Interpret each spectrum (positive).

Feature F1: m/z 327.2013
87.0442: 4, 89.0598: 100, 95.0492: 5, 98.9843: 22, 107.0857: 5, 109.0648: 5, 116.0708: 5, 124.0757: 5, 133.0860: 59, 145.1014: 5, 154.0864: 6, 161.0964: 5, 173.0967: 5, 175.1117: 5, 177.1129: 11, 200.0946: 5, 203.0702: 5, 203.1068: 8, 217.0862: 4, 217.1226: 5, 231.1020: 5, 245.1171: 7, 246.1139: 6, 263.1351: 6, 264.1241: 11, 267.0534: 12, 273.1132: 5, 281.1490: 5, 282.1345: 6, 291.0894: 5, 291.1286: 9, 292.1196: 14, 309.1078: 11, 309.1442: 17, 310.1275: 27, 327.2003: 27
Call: [M+H]+ of C14H30O8; best candidate, uncertain: heptaethylene glycol, OCCOCCOCCOCCOCCOCCOCCO. Class: Organooxygen compounds. RT = 187 s.
Ranked candidates for C14H30O8 [M+H]+: heptaethylene glycol, OCCOCCOCCOCCOCCOCCOCCO 62%; something else 38%
Peaks: 327.2003: C14H31O8+ precursor; 177.1129: C8H17O4+; 175.1117: C12H15O+; 173.0967: C12H13O+; 161.0964: C11H13O+; 145.1014: C11H13+; 133.0860: C6H13O3+; 109.0648: C7H9O+; 107.0857: C8H11+; 95.0492: C6H7O+; 89.0598: C4H9O2+; 87.0442: C4H7O2+

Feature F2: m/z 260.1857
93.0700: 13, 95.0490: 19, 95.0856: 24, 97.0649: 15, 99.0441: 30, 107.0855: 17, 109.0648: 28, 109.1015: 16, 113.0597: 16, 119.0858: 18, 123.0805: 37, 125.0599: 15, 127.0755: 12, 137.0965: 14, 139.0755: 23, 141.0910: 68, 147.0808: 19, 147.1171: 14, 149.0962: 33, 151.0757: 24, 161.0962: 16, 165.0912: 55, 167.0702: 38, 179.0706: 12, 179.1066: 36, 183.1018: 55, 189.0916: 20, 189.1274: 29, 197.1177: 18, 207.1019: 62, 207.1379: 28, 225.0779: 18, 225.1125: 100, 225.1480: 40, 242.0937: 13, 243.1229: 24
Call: Likely formula C13H22O4 ([M+NH4]+, ion C13H26NO4+). RT = 192 s.
Peaks: 225.1480: C13H21O3+ (H2O + NH3 lost); 207.1379: C13H19O2+ (2 H2O + NH3 lost); 197.1177: C11H17O3+ (C2H9NO lost); 189.1274: C13H17O+ (H9NO3 lost); 183.1018: C10H15O3+ (C3H11NO lost); 179.1066: C11H15O2+ (C2H11NO2 lost); 165.0912: C10H13O2+ (C3H13NO2 lost); 161.0962: C11H13O+ (C2H13NO3 lost); 149.0962: C10H13O+; 147.1171: C11H15+; 147.0808: C10H11O+; 141.0910: C8H13O2+; 139.0755: C8H11O2+; 137.0965: C9H13O+; 127.0755: C7H11O2+; 125.0599: C7H9O2+; 123.0805: C8H11O+; 119.0858: C9H11+; 113.0597: C6H9O2+; 109.1015: C8H13+; 109.0648: C7H9O+; 107.0855: C8H11+; 99.0441: C5H7O2+; 97.0649: C6H9O+; 95.0856: C7H11+; 95.0490: C6H7O+; 93.0700: C7H9+

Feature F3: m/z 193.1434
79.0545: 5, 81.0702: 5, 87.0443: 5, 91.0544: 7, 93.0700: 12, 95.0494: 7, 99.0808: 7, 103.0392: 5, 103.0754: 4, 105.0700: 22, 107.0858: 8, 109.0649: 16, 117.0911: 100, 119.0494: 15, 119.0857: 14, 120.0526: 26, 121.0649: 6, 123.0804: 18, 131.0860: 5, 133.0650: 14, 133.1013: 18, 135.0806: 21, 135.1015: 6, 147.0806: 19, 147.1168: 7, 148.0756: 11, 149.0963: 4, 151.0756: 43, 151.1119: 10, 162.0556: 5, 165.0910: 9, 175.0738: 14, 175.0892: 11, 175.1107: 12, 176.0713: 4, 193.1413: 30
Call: Likely formula C9H20O4 ([M+H]+, ion C9H21O4+). RT = 194 s

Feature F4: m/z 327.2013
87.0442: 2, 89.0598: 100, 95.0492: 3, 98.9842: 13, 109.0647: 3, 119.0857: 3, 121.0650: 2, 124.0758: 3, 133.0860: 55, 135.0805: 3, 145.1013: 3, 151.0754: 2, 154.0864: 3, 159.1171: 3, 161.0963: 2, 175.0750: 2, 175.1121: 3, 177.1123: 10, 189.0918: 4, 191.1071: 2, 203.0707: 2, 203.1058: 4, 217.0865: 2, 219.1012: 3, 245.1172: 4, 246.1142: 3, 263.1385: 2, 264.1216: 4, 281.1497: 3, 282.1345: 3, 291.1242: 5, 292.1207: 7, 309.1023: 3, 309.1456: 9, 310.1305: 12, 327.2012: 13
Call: Tentatively heptaethylene glycol, OCCOCCOCCOCCOCCOCCOCCO or a related isomer (C14H30O8, [M+H]+). RT = 198 s.
Ranked candidates for C14H30O8 [M+H]+: heptaethylene glycol, OCCOCCOCCOCCOCCOCCOCCO 13%; something else 87%
Peaks: 327.2012: C14H31O8+ precursor; 177.1123: C8H17O4+; 133.0860: C6H13O3+; 89.0598: C4H9O2+

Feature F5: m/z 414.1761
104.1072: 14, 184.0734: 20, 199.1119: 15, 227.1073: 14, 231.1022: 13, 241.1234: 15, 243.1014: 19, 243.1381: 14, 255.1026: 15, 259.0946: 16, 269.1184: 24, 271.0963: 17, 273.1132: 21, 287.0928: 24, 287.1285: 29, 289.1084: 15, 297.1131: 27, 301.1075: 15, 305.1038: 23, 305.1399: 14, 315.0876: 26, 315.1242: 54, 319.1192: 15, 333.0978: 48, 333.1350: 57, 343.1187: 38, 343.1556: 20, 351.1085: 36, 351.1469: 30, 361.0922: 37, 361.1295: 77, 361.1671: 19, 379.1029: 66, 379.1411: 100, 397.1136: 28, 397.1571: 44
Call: Likely formula C19H24O9 ([M+NH4]+, ion C19H28NO9+). RT = 204 s

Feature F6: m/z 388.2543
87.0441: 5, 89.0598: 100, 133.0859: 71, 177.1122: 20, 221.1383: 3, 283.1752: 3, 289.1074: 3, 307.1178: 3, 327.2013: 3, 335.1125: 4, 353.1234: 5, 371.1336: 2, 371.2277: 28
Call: [M+NH4]+ of C16H34O9, probably Octaethylene glycol, OCCOCCOCCOCCOCCOCCOCCOCCO. Class: Organooxygen compounds. RT = 207 s.
Ranked candidates for C16H34O9 [M+NH4]+: Octaethylene glycol, OCCOCCOCCOCCOCCOCCOCCOCCO 90%; something else 10%
Peaks: 371.2277: C16H35O9+ (NH3 lost); 177.1122: C8H17O4+; 133.0859: C6H13O3+; 89.0598: C4H9O2+; 87.0441: C4H7O2+

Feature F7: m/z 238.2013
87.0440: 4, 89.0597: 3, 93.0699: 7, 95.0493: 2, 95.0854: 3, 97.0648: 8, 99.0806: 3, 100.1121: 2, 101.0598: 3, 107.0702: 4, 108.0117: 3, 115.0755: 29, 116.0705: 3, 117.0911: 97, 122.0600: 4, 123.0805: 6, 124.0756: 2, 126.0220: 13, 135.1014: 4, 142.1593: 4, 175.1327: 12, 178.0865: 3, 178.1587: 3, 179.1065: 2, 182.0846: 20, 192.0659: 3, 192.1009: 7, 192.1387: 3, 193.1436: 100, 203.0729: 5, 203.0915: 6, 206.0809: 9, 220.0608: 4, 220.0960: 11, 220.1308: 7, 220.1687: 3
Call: Likely formula C11H24O4 ([M+NH4]+, ion C11H28NO4+). RT = 210 s.
Peaks: 193.1436: C9H21O4+ (C2H7N lost); 175.1327: C9H19O3+ (C2H9NO lost); 123.0805: C8H11O+; 117.0911: C6H13O2+; 115.0755: C6H11O2+; 97.0648: C6H9O+; 93.0699: C7H9+; 87.0440: C4H7O2+

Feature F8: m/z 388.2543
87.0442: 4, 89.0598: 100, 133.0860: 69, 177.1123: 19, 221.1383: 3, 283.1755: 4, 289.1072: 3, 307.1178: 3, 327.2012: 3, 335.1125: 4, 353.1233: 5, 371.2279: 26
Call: [M+NH4]+ of C16H34O9, probably Octaethylene glycol, OCCOCCOCCOCCOCCOCCOCCOCCO. Class: Organooxygen compounds. RT = 213 s.
Ranked candidates for C16H34O9 [M+NH4]+: Octaethylene glycol, OCCOCCOCCOCCOCCOCCOCCOCCO 90%; something else 10%
Peaks: 371.2279: C16H35O9+ (NH3 lost); 177.1123: C8H17O4+; 133.0860: C6H13O3+; 89.0598: C4H9O2+; 87.0442: C4H7O2+

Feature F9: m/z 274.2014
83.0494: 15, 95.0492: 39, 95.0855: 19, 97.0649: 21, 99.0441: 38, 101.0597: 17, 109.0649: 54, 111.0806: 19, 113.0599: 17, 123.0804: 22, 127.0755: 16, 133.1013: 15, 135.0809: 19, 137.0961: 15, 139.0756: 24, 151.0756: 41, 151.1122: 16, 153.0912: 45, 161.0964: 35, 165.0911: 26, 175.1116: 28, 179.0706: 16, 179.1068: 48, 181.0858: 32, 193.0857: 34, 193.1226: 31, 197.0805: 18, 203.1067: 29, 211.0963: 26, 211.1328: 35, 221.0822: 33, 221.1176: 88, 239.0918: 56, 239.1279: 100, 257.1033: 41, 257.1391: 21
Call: Ion formula C14H28NO4+; adduct and structure open. RT = 214 s

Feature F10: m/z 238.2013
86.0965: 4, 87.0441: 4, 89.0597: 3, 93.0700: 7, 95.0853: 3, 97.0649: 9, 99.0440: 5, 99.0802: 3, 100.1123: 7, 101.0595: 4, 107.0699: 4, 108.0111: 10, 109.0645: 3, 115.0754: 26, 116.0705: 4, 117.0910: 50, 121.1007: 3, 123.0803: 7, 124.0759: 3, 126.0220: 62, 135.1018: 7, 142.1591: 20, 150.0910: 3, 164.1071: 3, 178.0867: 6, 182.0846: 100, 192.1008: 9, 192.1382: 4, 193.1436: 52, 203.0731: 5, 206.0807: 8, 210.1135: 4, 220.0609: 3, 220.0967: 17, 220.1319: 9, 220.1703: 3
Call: Tentative composition C11H28NO4+. This scan alone may not settle the call. RT = 216 s

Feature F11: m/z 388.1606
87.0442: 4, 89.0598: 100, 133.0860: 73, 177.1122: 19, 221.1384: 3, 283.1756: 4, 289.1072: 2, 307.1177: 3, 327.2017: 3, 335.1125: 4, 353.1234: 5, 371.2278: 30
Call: Likely formula C17H22O9 ([M+NH4]+, ion C17H26NO9+). RT = 220 s.
Peaks: 353.1234: C17H21O8+ (H2O + NH3 lost); 177.1122: C8H17O4+; 133.0860: C6H13O3+; 89.0598: C4H9O2+; 87.0442: C4H7O2+

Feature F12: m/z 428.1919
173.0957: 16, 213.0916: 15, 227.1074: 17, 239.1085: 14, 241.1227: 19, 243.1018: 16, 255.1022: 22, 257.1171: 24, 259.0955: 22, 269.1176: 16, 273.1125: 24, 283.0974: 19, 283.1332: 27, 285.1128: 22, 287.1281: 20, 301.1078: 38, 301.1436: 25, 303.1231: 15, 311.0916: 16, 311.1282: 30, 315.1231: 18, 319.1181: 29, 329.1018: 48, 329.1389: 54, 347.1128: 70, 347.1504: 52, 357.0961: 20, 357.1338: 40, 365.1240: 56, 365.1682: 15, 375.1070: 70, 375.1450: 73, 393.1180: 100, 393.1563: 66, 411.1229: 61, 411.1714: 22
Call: Likely formula C20H26O9 ([M+NH4]+, ion C20H30NO9+). RT = 224 s.
Peaks: 375.1450: C20H23O7+ (2 H2O + NH3 lost); 365.1240: C18H21O8+ (C2H9NO lost); 357.1338: C20H21O6+ (H9NO3 lost); 347.1128: C18H19O7+ (C2H11NO2 lost); 329.1389: C19H21O5+ (CH9NO4 lost); 329.1018: C18H17O6+ (C2H13NO3 lost); 319.1181: C17H19O6+; 315.1231: C18H19O5+; 311.1282: C19H19O4+; 311.0916: C18H15O5+; 303.1231: C17H19O5+; 301.1436: C18H21O4+; 301.1078: C17H17O5+; 287.1281: C17H19O4+; 285.1128: C17H17O4+; 283.1332: C18H19O3+; 283.0974: C17H15O4+; 269.1176: C17H17O3+; 227.1074: C15H15O2+; 213.0916: C14H13O2+; 173.0957: C12H13O+

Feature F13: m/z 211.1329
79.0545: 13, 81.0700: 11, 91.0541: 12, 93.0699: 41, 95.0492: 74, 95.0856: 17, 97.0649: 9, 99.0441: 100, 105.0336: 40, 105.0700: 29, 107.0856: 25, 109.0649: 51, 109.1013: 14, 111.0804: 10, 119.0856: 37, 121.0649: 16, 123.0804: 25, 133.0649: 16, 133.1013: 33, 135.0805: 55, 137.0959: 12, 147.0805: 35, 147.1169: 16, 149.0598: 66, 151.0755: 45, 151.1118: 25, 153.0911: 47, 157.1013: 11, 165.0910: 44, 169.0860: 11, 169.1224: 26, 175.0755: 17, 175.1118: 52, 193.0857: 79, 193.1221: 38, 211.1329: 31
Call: Likely formula C12H18O3 ([M+H]+, ion C12H19O3+). RT = 225 s.
Ranked candidates for C12H18O3 [M+H]+: C=C1OC(C)CC2C1=C(O)CC(O)C2C 6%; something else 94%
Peaks: 211.1329: C12H19O3+ precursor; 193.1221: C12H17O2+ (H2O lost); 175.1118: C12H15O+ (2 H2O lost); 169.1224: C10H17O2+ (C2H2O lost); 169.0860: C9H13O3+ (C3H6 lost); 165.0910: C10H13O2+ (C2H6O lost); 157.1013: C12H13+ (3 H2O lost); 153.0911: C9H13O2+ (C3H6O lost); 151.1118: C10H15O+ (C2H4O2 lost); 151.0755: C9H11O2+ (C3H8O lost); 149.0598: C9H9O2+ (C3H10O lost); 147.1169: C11H15+ (CH2O2 + H2O lost); 147.0805: C10H11O+ (C2H8O2 lost); 137.0959: C9H13O+ (C3H6O2 lost); 135.0805: C9H11O+ (C3H8O2 lost); 133.1013: C10H13+ (C2H6O3 lost); 133.0649: C9H9O+ (C3H10O2 lost); 123.0804: C8H11O+ (C4H8O2 lost); 121.0649: C8H9O+ (C4H10O2 lost); 119.0856: C9H11+ (C3H8O3 lost); 111.0804: C7H11O+; 109.1013: C8H13+; 109.0649: C7H9O+; 107.0856: C8H11+; 105.0700: C8H9+; 105.0336: C7H5O+; 99.0441: C5H7O2+; 97.0649: C6H9O+; 95.0856: C7H11+; 95.0492: C6H7O+; 93.0699: C7H9+; 91.0541: C7H7+; 81.0700: C6H9+; 79.0545: C6H7+

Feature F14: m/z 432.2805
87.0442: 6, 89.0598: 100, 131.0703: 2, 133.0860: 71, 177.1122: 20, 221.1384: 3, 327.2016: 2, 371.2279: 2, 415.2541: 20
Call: [M+NH4]+ of C18H38O10, probably Nonaethylene glycol, OCCOCCOCCOCCOCCOCCOCCOCCOCCO. Class: Organooxygen compounds. RT = 225 s.
Ranked candidates for C18H38O10 [M+NH4]+: Nonaethylene glycol, OCCOCCOCCOCCOCCOCCOCCOCCOCCO 88%; something else 12%
Peaks: 415.2541: C18H39O10+ (NH3 lost); 177.1122: C8H17O4+; 133.0860: C6H13O3+; 89.0598: C4H9O2+; 87.0442: C4H7O2+

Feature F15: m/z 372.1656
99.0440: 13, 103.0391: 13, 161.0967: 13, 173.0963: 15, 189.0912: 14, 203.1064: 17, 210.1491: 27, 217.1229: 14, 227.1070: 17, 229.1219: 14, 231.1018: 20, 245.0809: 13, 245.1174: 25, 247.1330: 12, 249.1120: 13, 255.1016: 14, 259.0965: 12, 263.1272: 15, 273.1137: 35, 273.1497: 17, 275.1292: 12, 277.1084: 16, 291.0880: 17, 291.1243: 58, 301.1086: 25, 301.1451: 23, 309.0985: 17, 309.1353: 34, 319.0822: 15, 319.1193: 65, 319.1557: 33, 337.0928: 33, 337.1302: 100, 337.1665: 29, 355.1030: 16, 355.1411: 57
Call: Ion formula C17H26NO8+; adduct and structure open. This scan alone may not settle the call. RT = 229 s

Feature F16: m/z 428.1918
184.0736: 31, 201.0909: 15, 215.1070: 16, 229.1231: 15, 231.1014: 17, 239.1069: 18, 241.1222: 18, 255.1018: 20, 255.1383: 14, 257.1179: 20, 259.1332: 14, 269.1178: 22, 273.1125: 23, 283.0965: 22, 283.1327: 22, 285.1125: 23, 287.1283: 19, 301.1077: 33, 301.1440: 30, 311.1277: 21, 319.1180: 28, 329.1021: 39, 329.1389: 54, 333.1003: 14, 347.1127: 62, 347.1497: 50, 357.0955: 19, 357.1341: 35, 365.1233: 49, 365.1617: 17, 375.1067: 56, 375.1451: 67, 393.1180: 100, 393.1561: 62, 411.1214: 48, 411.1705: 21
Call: Neutral losses: H2O + NH3 to 393.1561. No confident formula. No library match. RT = 230 s

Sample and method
Source given for the study: environmental samples
Mass spectrometer: Q Exactive
Study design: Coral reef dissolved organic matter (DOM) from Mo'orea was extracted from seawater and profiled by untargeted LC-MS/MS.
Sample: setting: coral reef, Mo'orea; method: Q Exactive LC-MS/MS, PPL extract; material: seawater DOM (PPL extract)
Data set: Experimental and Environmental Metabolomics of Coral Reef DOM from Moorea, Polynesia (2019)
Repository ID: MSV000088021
